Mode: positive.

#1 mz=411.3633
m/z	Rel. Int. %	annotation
81.073	14
83.087	8	C6H11+
95.085	10	C7H11+
109.101	11	C8H13+
135.117	8	C10H15+
149.098	12	C10H13O+
149.131	10
161.097	12	C11H13O+
175.112	11	C12H15O+
186.185	20
214.216	8
275.273	14	C20H35+
408.421	10
411.362	100	C29H47O+ precursor
What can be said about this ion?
Ion C29H47O+, likely [M+H]+ of C29H46O; structure open. Observed at 634 s.
Chance of each structure for C29H46O [M+H]+: Stigmasta-3,5-dien-7-one, CCC(CCC(C)C1CCC2C3C(=O)C=C4C=CCCC4(C)C3CCC12C)C(C)C: 10%; CC=C(CCC(C)C1CCC2C3CC=C4CC(=O)CCC4(C)C3CCC12C)C(C)C: 10%; 4alpha-methyl-5alpha-ergosta-8,14,24(28)-trien-3beta-ol, C=C(CCC(C)C1CC=C2C3=C(CCC21C)C1(C)CCC(O)C(C)C1CC3)C(C)C: 7%; CCC(CCC(C)C1CCC2C3CC=C4CC(=O)CCC4(C)C3CCC12C)=C(C)C: 6%; something else: 67%

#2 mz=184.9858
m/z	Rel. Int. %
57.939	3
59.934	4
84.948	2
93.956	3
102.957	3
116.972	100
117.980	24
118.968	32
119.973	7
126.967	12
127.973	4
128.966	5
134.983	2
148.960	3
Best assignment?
Reads as inorganic or metal-containing ion. Observed at 657 s.

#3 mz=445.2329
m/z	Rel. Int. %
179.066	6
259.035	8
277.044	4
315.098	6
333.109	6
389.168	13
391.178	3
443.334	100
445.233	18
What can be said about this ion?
Ion formula probably C20H39NaO7P+. Much of the strong signal is not assigned to this ion. Observed at 652 s.

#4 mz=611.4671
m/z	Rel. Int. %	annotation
119.087	2
149.098	2
149.130	3
233.196	2
285.223	2
327.272	4
405.352	6	C30H45+
411.366	4	C29H47O+
423.363	100	C30H47O+
424.366	30
425.367	4
594.589	4
609.339	33
609.471	6
What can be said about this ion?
Ion C39H63O5+, likely [M+H]+ of C39H62O5; structure open. Class: Prenol lipids. Observed at 582 s.

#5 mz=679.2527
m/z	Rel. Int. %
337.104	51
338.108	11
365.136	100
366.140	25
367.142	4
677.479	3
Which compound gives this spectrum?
Formula candidates: C40H39O10+, score 0.12. Observed at 653 s.

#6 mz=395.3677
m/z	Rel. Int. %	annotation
81.071	44	C6H9+
95.087	45	C7H11+
131.086	48	C10H11+
133.102	83	C10H13+
145.102	99	C11H13+
147.117	71	C11H15+
149.134	41	C11H17+
157.102	38	C12H13+
159.117	100	C12H15+
172.171	47
173.133	44	C13H17+
200.202	85
228.232	52
395.368	89	C29H47+ precursor
Annotation?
Ion formula probably C29H47+. A better scan would help confirm this. Observed at 617 s.

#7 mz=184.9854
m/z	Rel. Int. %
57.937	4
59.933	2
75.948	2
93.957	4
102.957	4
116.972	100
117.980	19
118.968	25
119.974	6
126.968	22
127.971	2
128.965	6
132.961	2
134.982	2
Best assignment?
Reads as inorganic or metal-containing ion. Observed at 673 s.

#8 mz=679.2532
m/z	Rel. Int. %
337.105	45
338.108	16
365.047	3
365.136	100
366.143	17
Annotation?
Formula candidates: C40H39O10+, score 0.17. Observed at 649 s.

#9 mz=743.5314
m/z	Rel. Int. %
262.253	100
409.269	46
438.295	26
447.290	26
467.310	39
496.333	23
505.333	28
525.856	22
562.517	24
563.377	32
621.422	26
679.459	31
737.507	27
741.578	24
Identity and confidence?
No confident match or formula. Observed at 604 s.

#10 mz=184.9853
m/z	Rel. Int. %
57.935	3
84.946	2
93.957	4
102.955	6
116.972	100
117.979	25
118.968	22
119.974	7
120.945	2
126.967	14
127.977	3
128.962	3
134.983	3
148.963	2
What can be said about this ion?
Reads as inorganic or metal-containing ion. Observed at 663 s.

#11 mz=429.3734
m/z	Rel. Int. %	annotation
81.071	5	C6H9+
95.086	9	C7H11+
107.086	4	C8H11+
109.102	6	C8H13+
135.117	5	C10H15+
147.117	6	C11H15+
157.101	6	C12H13+
159.117	8	C12H15+
163.111	4	C11H15O+
175.112	13	C12H15O+
393.351	8	C29H45+ (loss of 2 H2O)
411.363	23	C29H47O+ (loss of H2O)
412.367	7
429.374	100	C29H49O2+ precursor
What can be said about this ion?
[M+H]+ of C29H48O2; a weak lead is CCC(CCC(C)C1CCC2C3C(=O)C=C4CC(O)CCC4(C)C3CCC12C)C(C)C or something close to it. Class: Steroids and steroid derivatives. Observed at 564 s.
Chance of each structure for C29H48O2 [M+H]+: CCC(CCC(C)C1CCC2C3C(=O)C=C4CC(O)CCC4(C)C3CCC12C)C(C)C: 24%; 6alpha-hydroxystigmast-4-en-3-one, CCC(CCC(C)C1CCC2C3CC(O)C4=CC(=O)CCC4(C)C3CCC12C)C(C)C: 10%; CCC(CCC(C)C1CCC2C3C(C=O)=C4CC(O)CCC4(C)C3CCC12C)C(C)C: 5%; something else: 61%

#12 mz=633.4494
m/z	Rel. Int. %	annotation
211.094	26	C9H16NaO4+
212.097	2
337.100	2
445.346	5
463.358	3
631.348	2
631.427	5
633.452	100	C39H62NaO5+ precursor
What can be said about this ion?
Ion C39H62NaO5+, likely [M+Na]+ of C39H62O5; structure open. Class: Prenol lipids. Another ion of the same compound would help confirm this. Observed at 580 s.

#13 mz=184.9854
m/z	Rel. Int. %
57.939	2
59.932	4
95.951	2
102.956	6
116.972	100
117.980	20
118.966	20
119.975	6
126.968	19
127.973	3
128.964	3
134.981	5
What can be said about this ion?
Reads as inorganic or metal-containing ion. Observed at 699 s.

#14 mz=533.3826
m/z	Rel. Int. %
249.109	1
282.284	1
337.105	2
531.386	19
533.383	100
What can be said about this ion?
Ion formula probably C30H54NaO6+. Another ion of the same compound would help confirm this. Observed at 569 s.

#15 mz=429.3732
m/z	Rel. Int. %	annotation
137.096	6	C9H13O+
149.096	7	C10H13O+
163.112	13	C11H15O+
164.083	14
165.091	100	C10H13O2+
166.095	11
175.113	4
177.092	17	C11H13O2+
191.108	8	C12H15O2+
201.130	4
205.123	16	C13H17O2+
219.138	7	C14H19O2+
233.153	5	C15H21O2+
429.372	11	C29H49O2+ precursor
What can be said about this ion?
Ion C29H49O2+, likely [M+H]+ of C29H48O2; structure open. Class: Prenol lipids. Observed at 639 s.
Chance of each structure for C29H48O2 [M+H]+: C=C(C)CCCC(C)CCCC(C)CCCC1(C)CCc2c(C)c(O)c(C)c(C)c2O1: 30%; C=C(C)C(CCC(C)CCCC(C)C)CCC1(C)CCc2c(C)c(O)c(C)c(C)c2O1: 3%; something else: 67%

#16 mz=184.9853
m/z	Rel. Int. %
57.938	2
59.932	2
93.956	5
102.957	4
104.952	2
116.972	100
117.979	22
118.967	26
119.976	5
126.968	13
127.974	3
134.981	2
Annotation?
Reads as inorganic or metal-containing ion. Observed at 694 s.

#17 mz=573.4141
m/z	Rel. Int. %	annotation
261.108	3
315.158	3
317.173	100	C17H26NaO4+
318.176	16
319.177	2
337.104	7
365.133	3
571.398	5
571.447	3
573.414	24	C33H58NaO6+ precursor
Which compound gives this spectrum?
Ion C33H58NaO6+, likely [M+Na]+ of C33H58O6; structure open. Observed at 578 s.

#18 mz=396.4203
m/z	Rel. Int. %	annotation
88.076	3	C4H10NO+
95.085	2	C7H11+
119.085	2
123.117	3	C9H15+
133.103	3
144.138	21	C8H18NO+
145.100	4
147.117	4
159.117	4
161.131	3
172.173	2
189.005	2
379.314	2
396.420	100	C26H54NO+ precursor
What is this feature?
[M+H]+ of C26H53NO; a weak lead is N-octadecyloctanamide, CCCCCCCCCCCCCCCCCCNC(=O)CCCCCCC or something close to it. A better scan would help confirm this. Observed at 622 s.
Chance of each structure for C26H53NO [M+H]+: N-octadecyloctanamide, CCCCCCCCCCCCCCCCCCNC(=O)CCCCCCC: 56%; something else: 44%

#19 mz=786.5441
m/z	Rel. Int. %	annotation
117.092	5	C6H13O2+
175.132	6	C9H19O3+
184.074	6
186.124	4	C11H17NNa+
233.178	4
389.251	4
447.293	7
505.338	4
563.377	4
621.421	4
679.462	5
737.497	3
783.594	3
786.544	100	C44H78NNaO7P+ precursor
Which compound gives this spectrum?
Ion formula probably C44H78NNaO7P+. Another ion of the same compound would help confirm this. Observed at 577 s.

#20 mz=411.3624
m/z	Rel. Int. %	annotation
81.073	6
109.102	6	C8H13+
119.085	4	C9H11+
121.102	5	C9H13+
145.103	4	C11H13+
147.115	5
177.163	3	C13H21+
211.145	4
411.362	100	C29H47O+ precursor
Annotation?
Ion formula probably C29H47O+. A better scan would help confirm this. Observed at 597 s.

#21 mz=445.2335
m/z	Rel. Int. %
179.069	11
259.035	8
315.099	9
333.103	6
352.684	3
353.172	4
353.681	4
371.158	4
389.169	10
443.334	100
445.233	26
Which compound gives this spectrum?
Ion formula probably C20H39NaO7P+. Much of the strong signal is not assigned to this ion. Observed at 686 s.

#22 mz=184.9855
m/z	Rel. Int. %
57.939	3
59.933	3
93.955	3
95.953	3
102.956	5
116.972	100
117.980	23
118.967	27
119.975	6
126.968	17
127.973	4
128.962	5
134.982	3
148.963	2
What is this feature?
Reads as inorganic or metal-containing ion. Observed at 684 s.

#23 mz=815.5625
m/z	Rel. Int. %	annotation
117.090	5	C6H13O2+
175.133	6	C9H19O3+
186.125	5
215.143	3
233.177	2	C12H25O4+
313.200	3
389.252	5
447.295	8
505.334	6
563.380	7	C31H57NaO5P+
564.396	3
621.420	3
795.547	3
815.566	100	C46H81NaO8P+ precursor
What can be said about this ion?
Ion formula probably C46H81NaO8P+. Another ion of the same compound would help confirm this. Observed at 588 s.

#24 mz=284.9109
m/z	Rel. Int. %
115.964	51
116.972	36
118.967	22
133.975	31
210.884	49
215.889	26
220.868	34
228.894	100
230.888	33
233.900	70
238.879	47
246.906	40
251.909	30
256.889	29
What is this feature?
Reads as inorganic or metal-containing ion. Observed at 648 s.

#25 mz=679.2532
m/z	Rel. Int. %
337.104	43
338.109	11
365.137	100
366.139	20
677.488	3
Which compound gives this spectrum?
Formula candidates: C40H39O10+, score 0.15. Observed at 581 s.

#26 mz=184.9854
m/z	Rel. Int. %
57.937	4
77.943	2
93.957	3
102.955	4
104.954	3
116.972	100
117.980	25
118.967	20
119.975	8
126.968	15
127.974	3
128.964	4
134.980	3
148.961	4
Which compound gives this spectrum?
Reads as inorganic or metal-containing ion. Observed at 703 s.

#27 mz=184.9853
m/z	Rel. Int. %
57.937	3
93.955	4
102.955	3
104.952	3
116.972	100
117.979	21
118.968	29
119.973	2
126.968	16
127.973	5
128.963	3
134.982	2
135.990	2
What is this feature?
Reads as inorganic or metal-containing ion. Observed at 654 s.

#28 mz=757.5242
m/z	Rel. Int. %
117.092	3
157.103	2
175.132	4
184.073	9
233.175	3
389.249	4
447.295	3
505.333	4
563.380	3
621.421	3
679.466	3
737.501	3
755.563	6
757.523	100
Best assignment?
Ion formula probably C42H75N2NaO6P+. Another ion of the same compound would help confirm this. Observed at 565 s.

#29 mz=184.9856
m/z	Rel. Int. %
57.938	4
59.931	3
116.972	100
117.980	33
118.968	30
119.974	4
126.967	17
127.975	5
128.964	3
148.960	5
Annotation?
Reads as inorganic or metal-containing ion. Observed at 704 s.

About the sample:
Organism or sample type: Homo sapiens
Instrument: maXis
Study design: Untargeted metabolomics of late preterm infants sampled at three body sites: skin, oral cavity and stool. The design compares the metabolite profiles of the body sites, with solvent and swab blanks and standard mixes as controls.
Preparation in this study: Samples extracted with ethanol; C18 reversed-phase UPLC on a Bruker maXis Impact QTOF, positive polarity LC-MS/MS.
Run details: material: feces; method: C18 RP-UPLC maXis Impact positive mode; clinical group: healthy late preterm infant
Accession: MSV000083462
